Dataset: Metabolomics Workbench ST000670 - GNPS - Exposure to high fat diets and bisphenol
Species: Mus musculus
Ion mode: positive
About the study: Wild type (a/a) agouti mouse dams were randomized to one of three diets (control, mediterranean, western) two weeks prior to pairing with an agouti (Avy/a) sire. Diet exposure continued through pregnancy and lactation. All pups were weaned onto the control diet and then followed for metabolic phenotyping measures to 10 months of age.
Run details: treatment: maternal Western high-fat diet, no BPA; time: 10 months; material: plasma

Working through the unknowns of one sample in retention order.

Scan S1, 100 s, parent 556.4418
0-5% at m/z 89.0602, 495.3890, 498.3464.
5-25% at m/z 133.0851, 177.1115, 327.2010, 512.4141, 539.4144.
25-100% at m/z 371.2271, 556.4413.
Tentatively Octaethylene glycol monododecyl ether, CCCCCCCCCCCCOCCOCCOCCOCCOCCOCCOCCOCCO or a related isomer (C28H58O9, [M+NH4]+). Likely class: Organooxygen compounds. Estimated probability 0.59.
Peak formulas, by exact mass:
- 89.0602 C4H9O2+
- 133.0851 C6H13O3+
- 177.1115 C8H17O4+
- 327.2010 C14H31O8+
- 371.2271 C16H35O9+ (loss of C12H27N)
- 495.3890 C26H55O8+ (loss of C2H7NO)
- 539.4144 C28H59O9+ (loss of NH3)
- 556.4413 C28H62NO9+ (precursor)
Chance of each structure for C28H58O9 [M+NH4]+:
- Octaethylene glycol monododecyl ether, CCCCCCCCCCCCOCCOCCOCCOCCOCCOCCOCCOCCO, p=59%
- other, p=41%

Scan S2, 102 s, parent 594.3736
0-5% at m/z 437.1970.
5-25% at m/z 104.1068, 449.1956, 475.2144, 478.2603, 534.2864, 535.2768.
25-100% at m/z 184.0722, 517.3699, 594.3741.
Ion formula C29H57NO9P+; adduct and structure open.

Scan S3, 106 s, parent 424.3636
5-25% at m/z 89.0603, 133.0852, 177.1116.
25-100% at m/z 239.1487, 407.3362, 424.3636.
Likely Laureth-5, CCCCCCCCCCCCOCCOCCOCCOCCOCCO or a close isomer (C22H46O6, [M+NH4]+). Likely class: Organooxygen compounds. Estimated probability 0.78.
Peak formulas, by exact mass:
- 239.1487 C10H23O6+ (loss of C12H27N)
- 407.3362 C22H47O6+ (loss of NH3)
- 424.3636 C22H50NO6+ (precursor)
Chance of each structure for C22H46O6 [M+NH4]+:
- Laureth-5, CCCCCCCCCCCCOCCOCCOCCOCCOCCO, p=78%
- CCCCCCCCCCC(C)OCCOCCOCCOCCOCCO, p=4%
- other, p=18%

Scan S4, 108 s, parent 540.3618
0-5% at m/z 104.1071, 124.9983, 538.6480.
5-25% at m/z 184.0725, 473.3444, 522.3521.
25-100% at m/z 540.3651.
A weak lead: LPC 18:0;O, C26H54NO8P, [M+H]+. This scan alone may not settle the call. Estimated probability 0.65.
Peak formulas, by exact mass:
- 104.1071 C5H14NO+
- 124.9983 C2H6O4P+
- 184.0725 C5H15NO4P+
- 522.3521 C26H53NO7P+ (loss of H2O)
- 540.3651 C26H55NO8P+ (precursor)

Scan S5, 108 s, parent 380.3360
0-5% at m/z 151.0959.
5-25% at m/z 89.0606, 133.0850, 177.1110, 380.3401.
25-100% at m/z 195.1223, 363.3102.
Likely 3,6,9,12-Tetraoxatetracosan-1-ol, CCCCCCCCCCCCOCCOCCOCCOCCO or a close isomer (C20H42O5, [M+NH4]+). Likely class: Organooxygen compounds. Estimated probability 0.79.
Peak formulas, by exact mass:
- 151.0959 C6H15O4+
- 195.1223 C8H19O5+ (loss of C12H27N)
- 363.3102 C20H43O5+ (loss of NH3)
- 380.3401 C20H46NO5+ (precursor)
Chance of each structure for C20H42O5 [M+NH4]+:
- 3,6,9,12-Tetraoxatetracosan-1-ol, CCCCCCCCCCCCOCCOCCOCCOCCO, p=79%
- 2-[2-[2-[2-(3-methylundecoxy)ethoxy]ethoxy]ethoxy]ethanol, CCCCCCCCC(C)CCOCCOCCOCCOCCO, p=4%
- other, p=17%

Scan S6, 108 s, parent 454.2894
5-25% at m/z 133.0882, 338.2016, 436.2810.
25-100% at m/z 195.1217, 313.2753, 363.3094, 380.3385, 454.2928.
Tentative composition C21H45NO7P+. This scan alone may not settle the call.

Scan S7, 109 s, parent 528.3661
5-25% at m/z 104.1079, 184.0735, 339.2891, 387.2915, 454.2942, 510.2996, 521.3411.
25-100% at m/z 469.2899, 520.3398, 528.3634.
Neutral losses: C3H9N to 469.2899. Small ions: 104.1079 C5H14NO+.

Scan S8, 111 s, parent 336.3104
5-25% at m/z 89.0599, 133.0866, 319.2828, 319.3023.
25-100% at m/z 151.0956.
Tentatively Triethylene Glycol Monododecyl Ether, CCCCCCCCCCCCOCCOCCOCCO or a related isomer (C18H38O4, [M+NH4]+). Estimated probability 0.69.
Peak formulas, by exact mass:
- 151.0956 C6H15O4+ (loss of C12H27N)
- 319.2828 C18H39O4+ (loss of NH3)
Chance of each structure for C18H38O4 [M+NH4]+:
- Triethylene Glycol Monododecyl Ether, CCCCCCCCCCCCOCCOCCOCCO, p=69%
- 2-[2-[2-(10-methylundecoxy)ethoxy]ethoxy]ethanol, CC(C)CCCCCCCCCOCCOCCOCCO, p=6%
- 2-[2-[2-(3-methylundecoxy)ethoxy]ethoxy]ethanol, CCCCCCCCC(C)CCOCCOCCOCCO, p=5%
- 2-[2-[2-(9-methylundecoxy)ethoxy]ethoxy]ethanol, CCC(C)CCCCCCCCOCCOCCOCCO, p=4%
- 2-[2-[2-(5-methylundecoxy)ethoxy]ethoxy]ethanol, CCCCCCC(C)CCCCOCCOCCOCCO, p=3%
- other, p=13%

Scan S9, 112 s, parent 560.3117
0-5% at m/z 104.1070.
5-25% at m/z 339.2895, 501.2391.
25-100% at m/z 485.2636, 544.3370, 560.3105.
Likely the lipid LPC 18:1 (C26H52NO7P, [M+K]+). This scan alone may not settle the call. Estimated probability 0.76.
Peak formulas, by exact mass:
- 104.1070 C5H14NO+
- 339.2895 C21H39O3+
- 501.2391 C23H43KO7P+ (loss of C3H9N)
- 560.3105 C26H52KNO7P+ (precursor)

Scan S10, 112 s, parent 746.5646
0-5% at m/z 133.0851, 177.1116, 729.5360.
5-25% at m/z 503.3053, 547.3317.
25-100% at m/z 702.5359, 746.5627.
Tentative composition C37H80NO13+. This spectrum alone may not be enough to confirm it.

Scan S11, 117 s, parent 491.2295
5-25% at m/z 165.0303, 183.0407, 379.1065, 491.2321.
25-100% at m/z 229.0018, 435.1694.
Tentative composition C23H41O7P2+. Estimated probability 0.59.
Peak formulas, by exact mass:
- 165.0303 C5H10O4P+
- 229.0018 C5H11O6P2+
- 379.1065 C15H25O7P2+ (loss of C8H16)
- 435.1694 C19H33O7P2+ (loss of C4H8)
- 491.2321 C23H41O7P2+ (precursor)

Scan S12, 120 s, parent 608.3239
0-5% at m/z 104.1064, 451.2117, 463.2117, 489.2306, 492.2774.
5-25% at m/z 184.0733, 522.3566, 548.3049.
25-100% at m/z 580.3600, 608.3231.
Neutral losses: C2H4O2 to 548.3049. Small ions: 104.1064 C5H14NO+.

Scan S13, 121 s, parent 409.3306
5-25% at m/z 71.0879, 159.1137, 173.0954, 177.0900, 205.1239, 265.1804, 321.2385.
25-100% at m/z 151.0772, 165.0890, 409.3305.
Tentative composition C25H45O4+. This scan alone may not settle the call.

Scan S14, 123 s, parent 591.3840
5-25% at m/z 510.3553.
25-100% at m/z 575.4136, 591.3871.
Tentative composition C29H60KO9+. Another ion of the same compound would help confirm this.

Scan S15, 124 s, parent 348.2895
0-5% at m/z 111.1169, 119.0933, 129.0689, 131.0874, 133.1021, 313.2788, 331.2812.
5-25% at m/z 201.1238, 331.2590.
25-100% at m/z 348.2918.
Tentative composition C22H38NO2+.
